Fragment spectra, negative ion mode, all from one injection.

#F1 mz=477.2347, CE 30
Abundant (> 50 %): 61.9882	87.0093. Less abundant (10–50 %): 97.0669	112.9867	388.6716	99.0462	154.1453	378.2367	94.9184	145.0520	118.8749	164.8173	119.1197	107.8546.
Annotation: Low-mass fragments fit 119.1197 C5H15N2O-, 87.0093 C3H3O3-. No confident formula. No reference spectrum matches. Observed at 16.3 min.

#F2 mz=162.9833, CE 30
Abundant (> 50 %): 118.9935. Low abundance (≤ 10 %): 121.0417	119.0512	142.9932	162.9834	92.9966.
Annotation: Ion formula probably C3F5O2-. This spectrum alone may not be enough to confirm it. (p = 0.52). Observed at 16.3 min.
Chance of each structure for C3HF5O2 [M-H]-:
PFPrA, O=C(O)C(F)(F)C(F)(F)F: 36%
other: 64%
Peak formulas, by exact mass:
162.9834: C3F5O2- (precursor)
118.9935: C2F5- (loss of CO2)

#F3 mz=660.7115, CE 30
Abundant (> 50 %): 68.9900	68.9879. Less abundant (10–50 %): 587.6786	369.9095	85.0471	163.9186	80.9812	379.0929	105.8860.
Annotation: Reads as inorganic or metal-containing ion. (p = 0.65). Observed at 16.1 min.

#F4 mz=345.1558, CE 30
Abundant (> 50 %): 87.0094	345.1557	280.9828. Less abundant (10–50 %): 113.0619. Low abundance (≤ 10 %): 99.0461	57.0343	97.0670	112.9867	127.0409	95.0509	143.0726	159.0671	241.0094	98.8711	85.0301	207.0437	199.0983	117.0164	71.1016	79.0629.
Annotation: Ion formula probably C16H25O8-. Another ion of the same compound would help confirm this. (p = 0.67). Observed at 16.5 min.
Peak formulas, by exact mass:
345.1557: C16H25O8- (precursor)
199.0983: C10H15O4-
159.0671: C7H11O4-
127.0409: C6H7O3-
99.0461: C5H7O2-
97.0670: C6H9O-
95.0509: C6H7O-
87.0094: C3H3O3-
85.0301: C4H5O2-
57.0343: C3H5O-

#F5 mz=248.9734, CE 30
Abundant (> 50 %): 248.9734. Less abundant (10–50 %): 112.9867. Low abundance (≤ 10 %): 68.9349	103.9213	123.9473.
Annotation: Reads as inorganic or metal-containing ion. (p = 0.65). Observed at 16.0 min.

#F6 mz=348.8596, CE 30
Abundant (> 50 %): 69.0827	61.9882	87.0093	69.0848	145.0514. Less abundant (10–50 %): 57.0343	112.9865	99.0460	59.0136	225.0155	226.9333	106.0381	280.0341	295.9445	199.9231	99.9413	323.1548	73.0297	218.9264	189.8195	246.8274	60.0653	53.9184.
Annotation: Low-mass fragments fit 99.0460 C5H7O2-, 87.0093 C3H3O3-, 73.0297 C3H5O2-, 59.0136 C2H3O2-, 57.0343 C3H5O-. No confident formula. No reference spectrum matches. Observed at 16.1 min.

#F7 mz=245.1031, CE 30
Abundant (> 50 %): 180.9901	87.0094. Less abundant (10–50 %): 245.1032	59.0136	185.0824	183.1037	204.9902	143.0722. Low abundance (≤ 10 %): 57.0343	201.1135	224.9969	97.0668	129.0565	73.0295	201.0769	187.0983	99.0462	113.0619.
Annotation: Composition C11H17O6-; not identified further. (p = 1.00) The spectrum may be mixed. Observed at 16.4 min.
Peak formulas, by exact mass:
245.1032: C11H17O6- (precursor)
201.1135: C10H17O4- (loss of CO2)
185.0824: C9H13O4- (loss of C2H4O2)
183.1037: C10H15O3- (loss of CH2O3)
143.0722: C7H11O3-
97.0668: C6H9O-
87.0094: C3H3O3-
59.0136: C2H3O2-
57.0343: C3H5O-

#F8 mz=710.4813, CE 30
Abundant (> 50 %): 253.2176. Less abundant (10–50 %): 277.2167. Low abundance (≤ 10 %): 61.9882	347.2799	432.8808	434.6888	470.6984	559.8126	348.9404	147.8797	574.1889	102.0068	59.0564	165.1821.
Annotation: Tentative formulas, best first: C46H64NO5- 0.23. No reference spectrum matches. Observed at 16.2 min.

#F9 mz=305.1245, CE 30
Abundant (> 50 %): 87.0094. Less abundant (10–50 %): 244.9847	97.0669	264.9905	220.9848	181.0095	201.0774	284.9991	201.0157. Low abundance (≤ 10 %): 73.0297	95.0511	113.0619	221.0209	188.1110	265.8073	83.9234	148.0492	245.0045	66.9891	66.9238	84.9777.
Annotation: Ion formula probably C13H21O8-. Another ion of the same compound would help confirm this. (p = 0.79). Observed at 16.6 min.
Peak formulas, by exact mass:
201.0774: C9H13O5-
113.0619: C6H9O2-
97.0669: C6H9O-
95.0511: C6H7O-
87.0094: C3H3O3-
73.0297: C3H5O2-

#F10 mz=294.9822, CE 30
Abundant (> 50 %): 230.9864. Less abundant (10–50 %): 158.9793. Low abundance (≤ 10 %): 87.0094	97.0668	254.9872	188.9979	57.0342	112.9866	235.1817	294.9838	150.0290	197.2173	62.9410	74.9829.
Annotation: Reads as inorganic or metal-containing ion. (p = 0.80). Observed at 16.2 min.

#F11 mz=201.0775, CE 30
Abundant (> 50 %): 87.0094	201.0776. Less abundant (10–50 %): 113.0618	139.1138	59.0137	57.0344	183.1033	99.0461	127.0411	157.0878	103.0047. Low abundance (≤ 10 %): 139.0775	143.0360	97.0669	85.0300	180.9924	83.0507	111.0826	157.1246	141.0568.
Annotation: Ion formula probably C9H13O5-. (p = 0.85). Observed at 16.4 min.
Peak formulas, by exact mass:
201.0776: C9H13O5- (precursor)
157.0878: C8H13O3- (loss of CO2)
143.0360: C6H7O4- (loss of C3H6O)
139.0775: C8H11O2- (loss of CH2O3)
127.0411: C6H7O3- (loss of C3H6O2)
113.0618: C6H9O2- (loss of C3H4O3)
111.0826: C7H11O- (loss of C2H2O4)
103.0047: C3H3O4- (loss of C6H10O)
99.0461: C5H7O2-
97.0669: C6H9O-
87.0094: C3H3O3-
85.0300: C4H5O2-
83.0507: C5H7O-
59.0137: C2H3O2-
57.0344: C3H5O-

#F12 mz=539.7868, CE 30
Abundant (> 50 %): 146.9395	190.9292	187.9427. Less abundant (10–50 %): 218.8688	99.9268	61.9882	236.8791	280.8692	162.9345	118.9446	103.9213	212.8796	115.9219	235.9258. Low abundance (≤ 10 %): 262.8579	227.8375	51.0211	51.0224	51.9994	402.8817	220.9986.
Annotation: Reads as inorganic or metal-containing ion. (p = 0.80). Observed at 16.0 min.

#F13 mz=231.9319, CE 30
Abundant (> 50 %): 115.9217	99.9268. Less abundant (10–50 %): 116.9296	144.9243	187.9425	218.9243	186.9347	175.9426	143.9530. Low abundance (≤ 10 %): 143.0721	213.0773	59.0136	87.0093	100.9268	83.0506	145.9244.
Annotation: Reads as inorganic or metal-containing ion. (p = 0.80). Observed at 16.0 min.

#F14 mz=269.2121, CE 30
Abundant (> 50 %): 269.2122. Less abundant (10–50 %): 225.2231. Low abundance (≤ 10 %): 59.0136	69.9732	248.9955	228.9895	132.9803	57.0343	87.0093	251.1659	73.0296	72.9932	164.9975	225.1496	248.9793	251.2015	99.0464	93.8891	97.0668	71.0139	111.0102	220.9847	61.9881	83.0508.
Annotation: Composition C16H29O3-; not identified further. The spectrum may be mixed. Observed at 16.5 min.

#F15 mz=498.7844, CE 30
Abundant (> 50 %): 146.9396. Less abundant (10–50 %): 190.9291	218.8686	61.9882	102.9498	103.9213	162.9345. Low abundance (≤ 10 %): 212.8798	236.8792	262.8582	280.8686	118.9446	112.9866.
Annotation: Reads as inorganic or metal-containing ion. (p = 0.80). Observed at 16.0 min.

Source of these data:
Sample origin: Homo sapiens
Acquired on: Thermo Q Exactive Orbitrap
This injection: material: pancreatic cancer cells; extract: methanol/MTBE/water lipid extraction (upper MTBE phase); strain: MiaPaCa-2; chromatography: Reversed phase; Cadenza CD-C18 HPLC column (3.0 μm) 2.0 mm i.d. x 150 mm length (Imtakt, CD025)
Title: The effects of cystine limitation stress adaptation (CLSA) to lipidomics changes in pancreatic cancer cells
